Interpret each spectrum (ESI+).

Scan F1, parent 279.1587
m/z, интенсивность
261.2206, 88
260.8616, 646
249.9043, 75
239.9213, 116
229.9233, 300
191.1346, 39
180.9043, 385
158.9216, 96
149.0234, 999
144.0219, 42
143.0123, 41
The ion is C16H23O4+. This scan alone may not settle the call. Elutes at 63 s.

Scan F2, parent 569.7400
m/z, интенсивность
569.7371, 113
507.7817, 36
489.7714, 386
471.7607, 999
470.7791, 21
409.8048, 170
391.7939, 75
Likely inorganic or metal-containing ion. (p = 0.80). Elutes at 65 s.

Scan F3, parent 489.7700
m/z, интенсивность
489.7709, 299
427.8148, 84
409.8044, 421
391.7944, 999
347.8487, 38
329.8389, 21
Likely inorganic or metal-containing ion. (p = 0.80). Elutes at 66 s.

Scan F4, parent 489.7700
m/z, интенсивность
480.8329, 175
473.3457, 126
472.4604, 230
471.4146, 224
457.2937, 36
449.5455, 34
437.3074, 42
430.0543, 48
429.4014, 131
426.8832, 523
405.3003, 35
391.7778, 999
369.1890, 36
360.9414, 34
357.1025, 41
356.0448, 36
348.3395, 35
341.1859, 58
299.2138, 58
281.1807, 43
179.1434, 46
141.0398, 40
Likely inorganic or metal-containing ion. This scan alone may not settle the call. (p = 0.78). Elutes at 67 s.

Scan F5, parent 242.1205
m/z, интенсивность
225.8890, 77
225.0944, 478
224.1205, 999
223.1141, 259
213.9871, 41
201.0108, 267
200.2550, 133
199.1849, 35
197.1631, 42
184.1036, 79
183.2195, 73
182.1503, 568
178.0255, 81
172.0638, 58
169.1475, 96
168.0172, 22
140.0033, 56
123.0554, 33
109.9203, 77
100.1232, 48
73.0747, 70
Ion formula probably C12H20NO2S+. This scan alone may not settle the call. Some main peaks are unassigned, so the spectrum may be mixed. Elutes at 72 s.

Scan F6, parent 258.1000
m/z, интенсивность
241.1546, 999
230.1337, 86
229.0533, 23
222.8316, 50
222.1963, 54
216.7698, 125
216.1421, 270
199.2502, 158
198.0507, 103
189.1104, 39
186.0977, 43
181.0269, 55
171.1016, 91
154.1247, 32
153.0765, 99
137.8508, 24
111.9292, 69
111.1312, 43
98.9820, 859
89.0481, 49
Fragments with one fitting formula: 153.0765 C6H9N4O+. Elutes at 73 s.

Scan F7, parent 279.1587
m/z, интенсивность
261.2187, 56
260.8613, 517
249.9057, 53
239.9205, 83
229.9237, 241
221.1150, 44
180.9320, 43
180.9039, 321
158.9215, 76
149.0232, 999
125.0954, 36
The ion is C16H23O4+. This scan alone may not settle the call. Elutes at 75 s.

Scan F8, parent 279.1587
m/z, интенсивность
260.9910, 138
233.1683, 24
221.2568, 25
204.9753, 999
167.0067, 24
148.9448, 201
Ion formula probably C16H23O4+. This scan alone may not settle the call. Some main peaks are unassigned, so the spectrum may be mixed. Elutes at 76 s.

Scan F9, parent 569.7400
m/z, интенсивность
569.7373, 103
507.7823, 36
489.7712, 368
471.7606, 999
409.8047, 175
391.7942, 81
Likely inorganic or metal-containing ion. (p = 0.80). Elutes at 77 s.

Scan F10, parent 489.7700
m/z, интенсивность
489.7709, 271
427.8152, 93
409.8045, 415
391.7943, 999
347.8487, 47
Likely inorganic or metal-containing ion. (p = 0.80). Elutes at 78 s.

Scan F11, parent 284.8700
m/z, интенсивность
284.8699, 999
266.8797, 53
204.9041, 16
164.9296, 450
Likely inorganic or metal-containing ion. (p = 0.80). Elutes at 79 s.

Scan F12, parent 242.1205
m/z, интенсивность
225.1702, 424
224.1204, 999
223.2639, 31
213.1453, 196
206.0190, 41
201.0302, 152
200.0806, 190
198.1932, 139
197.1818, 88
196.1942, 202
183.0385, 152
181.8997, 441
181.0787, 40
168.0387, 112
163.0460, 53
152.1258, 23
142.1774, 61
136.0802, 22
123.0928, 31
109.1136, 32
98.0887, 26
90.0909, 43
Ion formula probably C12H20NO2S+. This scan alone may not settle the call. Some main peaks are unassigned, so the spectrum may be mixed. Elutes at 84 s.

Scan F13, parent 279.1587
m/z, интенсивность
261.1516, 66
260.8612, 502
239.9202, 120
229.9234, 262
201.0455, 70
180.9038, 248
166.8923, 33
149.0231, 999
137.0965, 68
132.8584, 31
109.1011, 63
Ion C16H23O4+, likely [M+H]+ of C16H22O4; structure open. Elutes at 87 s.

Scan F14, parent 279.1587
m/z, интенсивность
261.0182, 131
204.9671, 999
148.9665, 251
Ion formula probably C16H23O4+. This scan alone may not settle the call. Some main peaks are unassigned, so the spectrum may be mixed. Elutes at 88 s.

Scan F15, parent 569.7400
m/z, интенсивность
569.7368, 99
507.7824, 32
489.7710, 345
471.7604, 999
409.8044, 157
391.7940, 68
Likely inorganic or metal-containing ion. (p = 0.80). Elutes at 88 s.

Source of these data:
Source: Homo sapiens
MS platform: LTQ Velos ETD
Run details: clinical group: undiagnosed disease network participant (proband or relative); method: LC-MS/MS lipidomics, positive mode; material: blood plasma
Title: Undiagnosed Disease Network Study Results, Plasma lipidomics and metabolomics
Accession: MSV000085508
